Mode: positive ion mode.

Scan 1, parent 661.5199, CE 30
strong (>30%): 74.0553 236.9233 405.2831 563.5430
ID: Ion formula C39H74KO5+; adduct and structure open. Another ion of the same compound would help confirm this. Some main peaks are unassigned, so the spectrum may be mixed. RT = 7.7 min

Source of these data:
Mass spectrometer: Thermo Q Exactive Plus Orbitrap
Method: CSH, positive mode
Run type: pooled QC
This injection: material: Jejunum
Dataset: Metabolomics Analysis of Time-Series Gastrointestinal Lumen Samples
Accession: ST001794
